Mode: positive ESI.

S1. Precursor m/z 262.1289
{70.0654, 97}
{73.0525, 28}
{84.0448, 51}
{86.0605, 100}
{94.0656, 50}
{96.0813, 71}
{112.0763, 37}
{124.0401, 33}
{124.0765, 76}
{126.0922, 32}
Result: Ion C11H20NO6+, likely [M+H]+ of C11H19NO6; structure open. (p = 0.85). Elutes at 0.9 min.
Assigned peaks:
  126.0922 C7H12NO+
  124.0765 C7H10NO+
  124.0401 C6H6NO2+
  112.0763 C6H10NO+
  96.0813 C6H10N+
  94.0656 C6H8N+
  86.0605 C4H8NO+
  84.0448 C4H6NO+
  70.0654 C4H8N+

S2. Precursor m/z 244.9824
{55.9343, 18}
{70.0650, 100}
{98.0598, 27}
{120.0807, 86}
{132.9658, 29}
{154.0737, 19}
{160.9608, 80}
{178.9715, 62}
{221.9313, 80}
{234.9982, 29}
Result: No annotation. Elutes at 0.7 min.

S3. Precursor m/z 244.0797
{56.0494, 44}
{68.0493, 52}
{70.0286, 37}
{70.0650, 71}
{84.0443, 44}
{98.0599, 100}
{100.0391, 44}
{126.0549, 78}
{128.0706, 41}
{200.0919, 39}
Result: Fragments with one fitting formula: 128.0706 C6H10NO2+, 126.0549 C6H8NO2+, 100.0391 C4H6NO2+, 98.0599 C5H8NO+, 84.0443 C4H6NO+, 70.0650 C4H8N+, 70.0286 C3H4NO+, 68.0493 C4H6N+, 56.0494 C3H6N+. Often a marker: 84.0443 (glutamate or glutamine fragment), 70.0650 (proline immonium); isomers are possible. Tentative formulas, best first: C8H15NNaO6+, score 0.21. Elutes at 0.9 min.

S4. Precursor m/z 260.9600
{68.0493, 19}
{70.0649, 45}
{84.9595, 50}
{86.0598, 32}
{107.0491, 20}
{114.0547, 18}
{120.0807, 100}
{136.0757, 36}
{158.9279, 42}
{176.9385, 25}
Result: No confident match or formula. Elutes at 0.7 min.

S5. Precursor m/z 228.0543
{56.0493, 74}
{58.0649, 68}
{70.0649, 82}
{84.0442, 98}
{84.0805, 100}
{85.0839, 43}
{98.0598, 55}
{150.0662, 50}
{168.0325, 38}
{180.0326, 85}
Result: Ion formula probably C6H14NO6S+. (p = 0.60). Elutes at 0.9 min.
Assigned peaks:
  180.0326 C5H10NO4S+ (CH4O2 lost)
  168.0325 C4H10NO4S+ (C2H4O2 lost)
  98.0598 C5H8NO+
  84.0805 C5H10N+
  84.0442 C4H6NO+
  70.0649 C4H8N+
  58.0649 C3H8N+
  56.0493 C3H6N+

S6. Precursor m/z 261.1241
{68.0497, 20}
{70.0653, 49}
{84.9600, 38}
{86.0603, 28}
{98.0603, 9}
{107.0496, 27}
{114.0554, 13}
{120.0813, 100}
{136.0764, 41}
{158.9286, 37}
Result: Ion C14H17N2O3+, likely [M+H]+ of C14H16N2O3; structure open. Likely class: Carboxylic acids and derivatives. This scan alone may not settle the call. (p = 0.83). Elutes at 0.7 min.
Structure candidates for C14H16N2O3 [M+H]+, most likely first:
  cyclo(Phe-4-Hyp), O=C1C(Cc2ccccc2)N=C(O)C2CC(O)CN12: 0.17
  cyclo(-L-Phe-D-6-Hyp), O=C1C(Cc2ccccc2)N=C(O)C2(O)CCCN12: 0.08
  cyclo(tyrosyl-prolyl), O=C1NC(Cc2ccc(O)cc2)C(=O)N2CCCC12: 0.05
  none of these: 0.70
Assigned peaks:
  136.0764 C8H10NO+
  120.0813 C8H10N+
  114.0554 C5H8NO2+
  107.0496 C7H7O+
  98.0603 C5H8NO+
  86.0603 C4H8NO+
  70.0653 C4H8N+
  68.0497 C4H6N+

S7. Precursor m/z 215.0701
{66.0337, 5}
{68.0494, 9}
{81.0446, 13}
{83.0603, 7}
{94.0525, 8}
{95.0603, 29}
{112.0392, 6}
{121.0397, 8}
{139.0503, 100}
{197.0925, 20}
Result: Fragments with one fitting formula: 95.0603 C5H7N2+, 83.0603 C4H7N2+, 81.0446 C4H5N2+, 68.0494 C4H6N+, 66.0337 C4H4N+. Tentative formulas, best first: C9H12KN4+, score 0.22. Elutes at 0.9 min.

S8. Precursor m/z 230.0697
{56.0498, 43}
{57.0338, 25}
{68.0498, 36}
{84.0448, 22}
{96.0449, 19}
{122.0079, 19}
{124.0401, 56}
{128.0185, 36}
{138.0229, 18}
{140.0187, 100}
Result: Tentatively TES, O=S(=O)(O)CCNC(CO)(CO)CO (C6H15NO6S, [M+H]+). Likely class: Organic sulfonic acids and derivatives. This scan alone may not settle the call. (p = 0.66). Elutes at 0.9 min.
Structure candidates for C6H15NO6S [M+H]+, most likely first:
  TES, O=S(=O)(O)CCNC(CO)(CO)CO: 0.66
  none of these: 0.34
Assigned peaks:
  140.0187 C2H6NO6+ (C4H10S lost)
  128.0185 CH6NO6+
  124.0401 C6H6NO2+
  122.0079 C2H4NO5+
  96.0449 C5H6NO+
  84.0448 C4H6NO+
  68.0498 C4H6N+
  57.0338 C3H5O+
  56.0498 C3H6N+

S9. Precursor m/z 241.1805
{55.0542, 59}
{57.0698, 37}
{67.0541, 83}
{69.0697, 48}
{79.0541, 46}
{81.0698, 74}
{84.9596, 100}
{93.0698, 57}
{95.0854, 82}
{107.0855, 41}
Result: Ion C14H25O3+, likely [M+H]+ of C14H24O3; structure open. (p = 0.88). Elutes at 0.7 min.
Assigned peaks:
  107.0855 C8H11+
  95.0854 C7H11+
  93.0698 C7H9+
  81.0698 C6H9+
  79.0541 C6H7+
  69.0697 C5H9+
  67.0541 C5H7+
  57.0698 C4H9+
  55.0542 C4H7+

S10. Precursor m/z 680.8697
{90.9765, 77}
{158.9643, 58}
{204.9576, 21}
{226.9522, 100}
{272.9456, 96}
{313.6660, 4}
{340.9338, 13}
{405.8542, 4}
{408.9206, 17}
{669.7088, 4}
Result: Likely inorganic or metal-containing ion. (p = 0.80). Elutes at 0.8 min.

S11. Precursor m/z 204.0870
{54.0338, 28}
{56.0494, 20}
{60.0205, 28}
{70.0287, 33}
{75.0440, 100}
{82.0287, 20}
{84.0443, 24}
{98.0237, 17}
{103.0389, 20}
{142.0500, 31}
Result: Ion C8H14NO5+, likely [M+H]+ of C8H13NO5; structure open. (p = 0.72). Elutes at 0.9 min.
Assigned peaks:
  142.0500 C6H8NO3+ (C2H6O2 lost)
  103.0389 C4H7O3+
  98.0237 C4H4NO2+
  84.0443 C4H6NO+
  82.0287 C4H4NO+
  75.0440 C3H7O2+
  70.0287 C3H4NO+
  56.0494 C3H6N+
  54.0338 C3H4N+

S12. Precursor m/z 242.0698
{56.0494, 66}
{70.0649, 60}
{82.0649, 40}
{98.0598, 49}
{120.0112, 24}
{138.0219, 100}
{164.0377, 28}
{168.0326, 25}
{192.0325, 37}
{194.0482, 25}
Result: Ion formula probably C7H16NO6S+. (p = 0.90). Elutes at 0.9 min.
Structure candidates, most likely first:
  TAPSO, O=S(=O)(O)CC(O)CNC(CO)(CO)CO as [M+H-H2O]+: 0.29
  O=S(=O)(O)C=CCNC(CO)(CO)CO as [M+H]+: 0.05
  none of these: 0.66
Assigned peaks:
  194.0482 C6H12NO4S+ (CH4O2 lost)
  192.0325 C6H10NO4S+ (CH6O2 lost)
  168.0326 C4H10NO4S+ (C3H6O2 lost)
  164.0377 C5H10NO3S+ (C2H6O3 lost)
  138.0219 C3H8NO3S+
  120.0112 C3H6NO2S+
  98.0598 C5H8NO+
  82.0649 C5H8N+
  70.0649 C4H8N+
  56.0494 C3H6N+

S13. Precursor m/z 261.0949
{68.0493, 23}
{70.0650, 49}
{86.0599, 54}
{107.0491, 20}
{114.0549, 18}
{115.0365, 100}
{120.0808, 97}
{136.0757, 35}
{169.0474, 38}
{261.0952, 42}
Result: Precursor loses C6H10O4 to 115.0365. Fragments with one fitting formula: 136.0757 C8H10NO+, 114.0549 C5H8NO2+, 107.0491 C7H7O+, 86.0599 C4H8NO+, 70.0650 C4H8N+, 68.0493 C4H6N+. Often a marker: 136.0757 (tyrosine immonium), 70.0650 (proline immonium); isomers are possible. Elutes at 0.9 min.

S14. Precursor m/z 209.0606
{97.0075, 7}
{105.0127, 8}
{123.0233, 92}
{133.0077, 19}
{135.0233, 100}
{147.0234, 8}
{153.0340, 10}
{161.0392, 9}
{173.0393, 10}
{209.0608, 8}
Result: Tentative formulas, best first: C14H9O2+, score 0.39. Elutes at 1.0 min.

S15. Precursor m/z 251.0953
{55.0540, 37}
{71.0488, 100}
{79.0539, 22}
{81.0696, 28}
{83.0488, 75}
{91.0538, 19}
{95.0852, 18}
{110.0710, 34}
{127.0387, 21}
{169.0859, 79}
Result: Ion formula probably C11H15N4OS+. This scan alone may not settle the call. (p = 0.53). Elutes at 0.9 min.
Assigned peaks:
  110.0710 C5H8N3+
  95.0852 C7H11+
  91.0538 C7H7+
  83.0488 C5H7O+
  81.0696 C6H9+
  79.0539 C6H7+
  71.0488 C4H7O+
  55.0540 C4H7+

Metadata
Source: Streptomyces coelicolor
Acquired on: Orbitrap ID-X
Preparation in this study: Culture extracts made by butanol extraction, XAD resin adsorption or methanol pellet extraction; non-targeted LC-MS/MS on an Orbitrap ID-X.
Run details: extract: butanol; method: Orbitrap ID-X LC-MS/MS
Title: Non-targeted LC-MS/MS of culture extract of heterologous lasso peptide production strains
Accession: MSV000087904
